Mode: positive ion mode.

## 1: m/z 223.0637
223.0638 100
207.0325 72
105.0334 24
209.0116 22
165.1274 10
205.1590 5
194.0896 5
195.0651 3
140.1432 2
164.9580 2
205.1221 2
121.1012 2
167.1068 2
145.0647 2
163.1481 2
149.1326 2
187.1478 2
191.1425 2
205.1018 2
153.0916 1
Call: Likely siloxane background ion. Estimated probability 0.95. Elutes at 426 s.

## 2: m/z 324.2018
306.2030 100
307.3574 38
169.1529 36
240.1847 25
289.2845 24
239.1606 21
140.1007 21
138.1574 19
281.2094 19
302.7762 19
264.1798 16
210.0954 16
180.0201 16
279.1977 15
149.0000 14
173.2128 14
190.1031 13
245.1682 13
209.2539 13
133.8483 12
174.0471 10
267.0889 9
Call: Precursor loses C2H4O2 to 264.1798. Elutes at 239 s.

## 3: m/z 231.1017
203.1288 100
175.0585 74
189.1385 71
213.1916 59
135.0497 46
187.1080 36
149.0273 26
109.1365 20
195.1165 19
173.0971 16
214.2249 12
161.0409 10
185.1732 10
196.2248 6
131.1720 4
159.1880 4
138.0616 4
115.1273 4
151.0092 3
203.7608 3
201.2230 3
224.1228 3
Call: The ion is C14H15O3+. A better scan would help confirm this. Some main peaks are unassigned, so the spectrum may be mixed. Elutes at 408 s.

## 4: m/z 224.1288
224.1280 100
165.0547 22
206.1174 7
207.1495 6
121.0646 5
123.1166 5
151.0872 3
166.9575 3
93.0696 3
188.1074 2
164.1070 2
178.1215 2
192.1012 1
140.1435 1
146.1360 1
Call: Tentative composition C12H18NO3+. A better scan would help confirm this. Estimated probability 0.64. Elutes at 224 s.
Peaks: 93.0696 C7H9+ | 121.0646 C8H9O+ | 123.1166 C9H15+ | 140.1435 C9H18N+ (loss of C3O3) | 164.1070 C10H14NO+ (loss of C2H4O2) | 165.0547 C9H9O3+ (loss of C3H9N) | 188.1074 C12H14NO+ (loss of 2 H2O) | 192.1012 C11H14NO2+ (loss of CH4O) | 206.1174 C12H16NO2+ (loss of H2O) | 224.1280 precursor

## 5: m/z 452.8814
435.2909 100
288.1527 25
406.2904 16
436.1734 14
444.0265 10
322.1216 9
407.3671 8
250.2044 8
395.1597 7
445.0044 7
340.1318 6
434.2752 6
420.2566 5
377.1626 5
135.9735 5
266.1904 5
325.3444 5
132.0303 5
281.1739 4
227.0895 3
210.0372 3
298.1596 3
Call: Likely inorganic or metal-containing ion. A better scan would help confirm this. Estimated probability 0.64. Elutes at 223 s.

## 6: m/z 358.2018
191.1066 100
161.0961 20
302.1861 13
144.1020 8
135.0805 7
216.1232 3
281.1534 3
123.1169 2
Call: Likely Bisphenol A diglycidyl ether, CC(C)(c1ccc(OCC2CO2)cc1)c1ccc(OCC2CO2)cc1 (C21H24O4, [M+NH4]+). Estimated probability 0.88. Elutes at 527 s.
Ranked candidates for C21H24O4 [M+NH4]+: Bisphenol A diglycidyl ether, CC(C)(c1ccc(OCC2CO2)cc1)c1ccc(OCC2CO2)cc1: 0.88 | not listed: 0.12
Peaks: 135.0805 C9H11O+ | 161.0961 C11H13O+ | 191.1066 C12H15O2+ (*C(C)(C)c1ccc(OCC2CO2)cc1)

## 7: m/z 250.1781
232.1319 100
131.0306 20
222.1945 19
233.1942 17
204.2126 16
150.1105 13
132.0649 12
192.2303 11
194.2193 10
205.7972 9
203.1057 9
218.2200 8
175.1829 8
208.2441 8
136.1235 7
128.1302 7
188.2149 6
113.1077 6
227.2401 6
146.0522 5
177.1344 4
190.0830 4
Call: The ion is C13H25NNaO2+. Another ion of the same compound would help confirm this. Some main peaks are unassigned, so the spectrum may be mixed. Elutes at 400 s.

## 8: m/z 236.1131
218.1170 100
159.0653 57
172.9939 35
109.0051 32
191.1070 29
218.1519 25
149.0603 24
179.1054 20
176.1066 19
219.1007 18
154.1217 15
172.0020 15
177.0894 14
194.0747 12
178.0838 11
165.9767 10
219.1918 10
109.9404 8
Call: Tentative composition C9H18NO6+. This spectrum alone may not be enough to confirm it. Elutes at 293 s.

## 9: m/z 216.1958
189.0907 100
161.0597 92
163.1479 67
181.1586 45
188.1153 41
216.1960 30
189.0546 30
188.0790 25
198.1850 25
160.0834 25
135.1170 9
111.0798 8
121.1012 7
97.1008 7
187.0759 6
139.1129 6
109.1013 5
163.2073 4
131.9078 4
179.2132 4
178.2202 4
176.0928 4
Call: The ion is C12H26NO2+. Elutes at 329 s.

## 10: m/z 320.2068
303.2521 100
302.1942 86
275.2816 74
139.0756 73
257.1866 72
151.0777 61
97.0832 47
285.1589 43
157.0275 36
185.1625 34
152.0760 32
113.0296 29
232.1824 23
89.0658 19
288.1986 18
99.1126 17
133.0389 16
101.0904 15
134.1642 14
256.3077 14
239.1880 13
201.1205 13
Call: Tentative composition C15H30NO6+. Another ion of the same compound would help confirm this. Some main peaks are unassigned, so the spectrum may be mixed. Elutes at 192 s.

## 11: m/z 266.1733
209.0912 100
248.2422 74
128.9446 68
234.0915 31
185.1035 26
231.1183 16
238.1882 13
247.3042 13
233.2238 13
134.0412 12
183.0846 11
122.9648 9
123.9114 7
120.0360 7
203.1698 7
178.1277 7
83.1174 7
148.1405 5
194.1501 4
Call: Tentative composition C13H25NNaO3+. Another ion of the same compound would help confirm this. Some main peaks are unassigned, so the spectrum may be mixed. Elutes at 201 s.

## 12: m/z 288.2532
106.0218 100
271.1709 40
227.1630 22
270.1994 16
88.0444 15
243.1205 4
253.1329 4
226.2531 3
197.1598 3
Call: Tentative composition C16H34NO3+. Some main peaks are unassigned, so the spectrum may be mixed. Elutes at 180 s.

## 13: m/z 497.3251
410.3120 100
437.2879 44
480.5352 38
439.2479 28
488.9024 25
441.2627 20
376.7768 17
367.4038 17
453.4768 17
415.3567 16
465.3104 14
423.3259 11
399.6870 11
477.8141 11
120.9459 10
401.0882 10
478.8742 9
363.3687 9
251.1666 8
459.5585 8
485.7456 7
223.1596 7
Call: Precursor loses C4H8 to 441.2627, C2H2O3 to 423.3259. Elutes at 522 s.

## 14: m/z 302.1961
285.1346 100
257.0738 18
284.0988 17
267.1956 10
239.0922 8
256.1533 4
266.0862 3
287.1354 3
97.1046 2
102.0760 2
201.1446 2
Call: The ion is C15H28NO5+. A better scan would help confirm this. Some main peaks are unassigned, so the spectrum may be mixed. Elutes at 174 s.

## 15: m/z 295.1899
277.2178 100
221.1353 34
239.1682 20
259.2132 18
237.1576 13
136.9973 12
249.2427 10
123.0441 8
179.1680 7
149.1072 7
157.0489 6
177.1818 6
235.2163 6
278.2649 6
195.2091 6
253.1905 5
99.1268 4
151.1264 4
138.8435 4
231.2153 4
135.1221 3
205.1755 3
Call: The ion is C17H27O4+. A better scan would help confirm this. Some main peaks are unassigned, so the spectrum may be mixed. Elutes at 367 s.

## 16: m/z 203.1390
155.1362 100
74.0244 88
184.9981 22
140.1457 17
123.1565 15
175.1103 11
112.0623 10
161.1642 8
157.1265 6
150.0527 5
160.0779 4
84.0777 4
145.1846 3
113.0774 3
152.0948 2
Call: Precursor loses CH4S to 155.1362. Elutes at 357 s.

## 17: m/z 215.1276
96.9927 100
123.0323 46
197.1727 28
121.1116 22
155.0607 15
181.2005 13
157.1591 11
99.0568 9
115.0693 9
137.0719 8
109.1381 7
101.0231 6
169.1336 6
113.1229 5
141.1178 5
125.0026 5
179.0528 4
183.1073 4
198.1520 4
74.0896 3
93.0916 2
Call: Tentative composition C11H19O4+. Another ion of the same compound would help confirm this. Some main peaks are unassigned, so the spectrum may be mixed. Elutes at 237 s.

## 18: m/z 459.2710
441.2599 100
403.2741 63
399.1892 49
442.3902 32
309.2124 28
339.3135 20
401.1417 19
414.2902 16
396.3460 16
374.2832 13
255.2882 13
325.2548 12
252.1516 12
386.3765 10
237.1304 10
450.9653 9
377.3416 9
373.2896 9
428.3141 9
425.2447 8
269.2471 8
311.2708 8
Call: Tentative composition C25H40NaO6+. Some main peaks are unassigned, so the spectrum may be mixed. Elutes at 422 s.

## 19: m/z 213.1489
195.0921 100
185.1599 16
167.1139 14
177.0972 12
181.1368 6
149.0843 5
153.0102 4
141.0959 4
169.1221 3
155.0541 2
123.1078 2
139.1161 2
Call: Tentative composition C12H21O3+. A better scan would help confirm this. Some main peaks are unassigned, so the spectrum may be mixed. Elutes at 314 s.

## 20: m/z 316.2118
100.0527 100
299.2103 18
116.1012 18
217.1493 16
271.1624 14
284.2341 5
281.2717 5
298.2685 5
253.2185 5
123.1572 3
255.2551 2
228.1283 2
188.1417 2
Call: Tentative composition C16H30NO5+. Estimated probability 0.70. Elutes at 234 s.

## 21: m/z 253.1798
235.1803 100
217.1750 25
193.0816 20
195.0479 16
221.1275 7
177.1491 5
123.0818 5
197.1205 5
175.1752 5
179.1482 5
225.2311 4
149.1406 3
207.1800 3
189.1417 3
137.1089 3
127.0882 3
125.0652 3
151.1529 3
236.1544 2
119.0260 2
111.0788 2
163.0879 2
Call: The ion is C15H25O3+. A better scan would help confirm this. Some main peaks are unassigned, so the spectrum may be mixed. Elutes at 386 s.

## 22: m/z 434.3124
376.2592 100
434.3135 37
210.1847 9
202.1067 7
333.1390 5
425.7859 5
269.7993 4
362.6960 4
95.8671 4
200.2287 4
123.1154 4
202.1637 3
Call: Unassigned. Elutes at 497 s.

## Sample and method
Species: Homo sapiens
Mass spectrometer: LTQ Orbitrap Velos
Treatment: icMERS-CoV infection
Method: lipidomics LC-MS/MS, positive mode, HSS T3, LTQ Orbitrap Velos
Material: primary lung fibroblasts
Time: 36 h
Study: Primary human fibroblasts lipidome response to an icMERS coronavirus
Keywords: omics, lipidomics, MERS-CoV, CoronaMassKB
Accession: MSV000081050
